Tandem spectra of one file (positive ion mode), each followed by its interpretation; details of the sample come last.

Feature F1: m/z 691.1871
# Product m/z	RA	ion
691.1929	7	precursor
689.1890	6
688.2338	6
499.1278	8	C18H27O16+ loss of C14H8O
458.1198	6
457.1146	11	C23H21O10+
343.0782	14
337.0913	7	C16H17O8+
326.0736	9
325.0690	45
301.0699	29	C16H13O6+
297.0824	13	C10H17O10+
284.0623	23
283.0607	100	C16H11O5+
255.0688	16
233.0460	8	C12H9O5+
217.0690	9
199.0600	6	C9H11O5+
191.0340	6	C10H7O4+
177.0542	7	C10H9O3+
163.0387	48	C9H7O3+
137.0233	18	C7H5O3+
-> Ion formula probably C32H35O17+. (p = 0.80). RT 196 s.

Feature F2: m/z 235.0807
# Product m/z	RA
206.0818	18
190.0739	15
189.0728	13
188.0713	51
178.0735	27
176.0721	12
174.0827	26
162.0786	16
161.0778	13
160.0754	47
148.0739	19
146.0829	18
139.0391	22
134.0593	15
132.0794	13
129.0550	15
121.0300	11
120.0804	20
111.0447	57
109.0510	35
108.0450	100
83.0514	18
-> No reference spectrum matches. No confident formula. Low-mass fragments fit 129.0550 C6H9O3+, 111.0447 C6H7O2+, 108.0450 C6H6NO+. RT 24 s.

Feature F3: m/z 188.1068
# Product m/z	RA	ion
188.1066	100	precursor
172.0744	12
160.1070	6
146.1013	5
145.0888	16	C10H11N+•
144.0806	71	C10H10N+ loss of C2H4O
131.0737	10	C9H9N+•
125.0468	7
117.0583	4
107.0742	21
106.0663	6
95.0507	9
-> Ion formula probably C12H14NO+. This spectrum alone may not be enough to confirm it. (p = 0.79). RT 86 s.

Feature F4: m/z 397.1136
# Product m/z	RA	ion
395.1624	4
394.1842	4
281.1047	4
248.1098	4
204.1040	4
177.0567	6
164.0434	10
163.0389	100	C9H7O3+
145.0267	12
135.0434	12	C8H7O2+
117.0361	4
-> Ion formula probably C18H21O10+. This scan alone may not settle the call. (p = 0.74). RT 212 s.

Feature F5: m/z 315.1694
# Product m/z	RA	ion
315.1697	22	precursor
271.1816	20	C17H23N2O+ loss of CO2
168.1228	10
167.1173	100	C9H15N2O+ loss of C9H8O2
151.0826	6
149.0612	6
138.0790	44	C7H10N2O+•
137.0688	8
107.0514	5
-> Ion formula probably C18H23N2O3+. (p = 0.59). RT 338 s.

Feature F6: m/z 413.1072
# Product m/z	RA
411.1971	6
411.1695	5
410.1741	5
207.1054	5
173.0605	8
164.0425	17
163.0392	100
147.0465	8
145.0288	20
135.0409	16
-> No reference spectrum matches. Ranked ion formulas (unconfirmed): C17H18N4NaO7+, score 0.11. RT 195 s.

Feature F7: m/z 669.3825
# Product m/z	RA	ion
622.0314	35
538.2886	19
510.2966	11	C29H40N3O5+ loss of C2H13N3O5
426.2054	24
425.2042	100	C19H29N4O7+
398.2065	21	C19H30N2O7+•
397.2098	83
314.1209	10
313.1156	16
312.1187	78	C13H18N3O6+
284.1219	19
246.1879	10
245.1867	32	C12H25N2O3+
241.0818	30	C10H13N2O5+
227.1773	11
213.0898	9
207.0664	11
199.1796	10
163.0388	10	C9H7O3+
137.0610	8
132.1031	12
86.0972	80	C5H12N+
-> Likely formula C31H52N6O10 ([M+H]+, ion C31H53N6O10+). (p = 0.76). RT 279 s.

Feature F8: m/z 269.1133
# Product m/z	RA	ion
269.1161	13	precursor
223.1060	9
212.1098	18
211.1072	100	C10H15N2O3+ loss of C2H2O2
208.0938	9
207.1111	8
197.0926	34	C9H13N2O3+ loss of C3H4O2
183.1112	32
169.0975	18	C8H13N2O2+ loss of C4H4O3
164.0722	9
150.0948	10
150.0533	8
144.0801	7	C10H10N+ loss of C2H7NO5
142.0853	56
140.0702	18	C7H10NO2+ loss of C5H7NO3
139.0880	16
138.0556	7	C7H8NO2+ loss of C5H9NO3
136.0731	7
124.0738	10
123.0584	7
114.0551	40	C5H8NO2+ loss of C7H9NO3
108.0447	9	C6H6NO+ loss of C6H11NO4
-> Ion formula probably C12H17N2O5+. This ion alone may not settle the call. (p = 0.77). RT 31 s.

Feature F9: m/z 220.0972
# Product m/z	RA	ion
220.0967	100	precursor
218.0821	7
192.0934	6
192.0658	7	C10H10NO3+ loss of C2H4
179.0547	5
178.0852	5
178.0502	84	C9H8NO3+ loss of C3H6
176.0721	16
174.0560	5	C10H8NO2+ loss of C2H6O
165.0774	10
164.0705	75	C9H10NO2+ loss of C3H4O
162.0900	6
152.0735	6
151.0581	12
150.0539	10
148.0699	7
146.0998	5
144.0807	5	C10H10N+ loss of C2H4O3
120.0807	8	C8H10N+ loss of C4H4O3
-> Ion formula probably C12H14NO3+. This ion alone may not settle the call. (p = 0.59). RT 45 s.

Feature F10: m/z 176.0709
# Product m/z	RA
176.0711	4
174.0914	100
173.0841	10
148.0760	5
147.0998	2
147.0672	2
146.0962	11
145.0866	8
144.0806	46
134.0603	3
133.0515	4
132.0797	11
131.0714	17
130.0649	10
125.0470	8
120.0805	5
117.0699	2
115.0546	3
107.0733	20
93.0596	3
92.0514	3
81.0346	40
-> Ion formula probably C10H10NO2+. RT 32 s.

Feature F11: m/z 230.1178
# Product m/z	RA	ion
230.1171	47	precursor
228.1054	4
216.0961	13
215.0940	100	C13H13NO2+•
214.0869	6	C13H12NO2+ loss of CH4
200.0688	51
188.1058	4
188.0648	4
185.1069	7
182.0859	7
172.0749	6	C11H10NO+ loss of C3H6O
169.0815	5
160.1065	4
150.0725	4
146.0952	8
143.0752	4
134.0599	5	C8H8NO+ loss of C6H8O
130.0655	4	C9H8N+ loss of C5H8O2
125.0468	5
121.0843	4
108.0566	4
-> Ion formula probably C14H16NO2+. This ion alone may not settle the call. (p = 0.69). RT 34 s.

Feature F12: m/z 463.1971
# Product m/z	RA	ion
461.1425	15
373.1927	5	C24H25N2O2+ loss of CH2N2O3
299.1012	7	C16H15N2O4+ loss of C9H12N2O
268.0933	7	C11H14N3O5+ loss of C14H13N
231.1117	24	C13H15N2O2+
205.0981	15	C11H13N2O2+
189.0766	14
188.0702	100	C11H10NO2+
186.0947	6
163.0391	15	C9H7O3+
160.0938	6
159.0908	32	C10H11N2+
147.0661	6
147.0480	6
146.0592	25
132.0822	6
121.0818	6
120.0808	30	C8H10N+
-> Likely formula C25H26N4O5 ([M+H]+, ion C25H27N4O5+). (p = 0.89). RT 274 s.
Chance of each structure for C25H26N4O5 [M+H]+: O=C1CCC(C(=O)NC(Cc2ccccc2)C(=O)NC(Cc2c[nH]c3ccccc23)C(=O)O)N1 (in silico) (18%); O=C(CCC1NC(=O)C(Cc2ccccc2)NC1=O)NC(Cc1c[nH]c2ccccc12)C(=O)O (10%); something else (72%)

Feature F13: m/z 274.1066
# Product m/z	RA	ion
274.1075	29	precursor
272.1115	2
231.0896	2
230.1197	4
217.1067	3
216.0996	12
215.0940	100	C13H13NO2+•
214.0866	3
202.0842	4
201.0718	2
200.0699	23	C12H10NO2+ loss of C3H6O2
188.1073	3
172.0775	2
81.0331	3
-> Likely formula C15H15NO4 ([M+H]+, ion C15H16NO4+). (p = 0.73). RT 24 s.

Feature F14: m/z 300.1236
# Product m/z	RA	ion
300.1231	100	precursor
286.0983	3
285.1012	6	C16H15NO4+•
284.0908	13	C16H14NO4+ loss of CH4
259.0847	3	C14H13NO4+•
244.1283	3
242.0679	3
228.1030	4	C14H14NO2+ loss of C3H4O2
216.1005	3
201.1131	5
173.0881	3
163.0405	4
-> Likely formula C17H17NO4 ([M+H]+, ion C17H18NO4+). This scan alone may not settle the call. (p = 0.89). RT 179 s.
Chance of each structure for C17H17NO4 [M+H]+: Cc1c(-c2cc3cc(N(C)C)ccc3o2)oc(=O)c(C)c1O (26%); Cereolactam, Cc1cc(O)c2c3c(c(O)c4c(c13)OC(C)C4(C)C)NC2=O (7%); CCNc1ccc2oc(-c3oc(=O)c(C)c(O)c3C)cc2c1 (3%); something else (64%)

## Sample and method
Source given for the study: food metagenome
MS platform: maXis
Setting: liquid
Extract: ethanol-water (9:1)
Method: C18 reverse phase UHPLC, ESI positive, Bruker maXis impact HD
Material: beverage
Food category: beverage_alcoholic
Dataset: GFOP - Food - Beverage - Data set 1
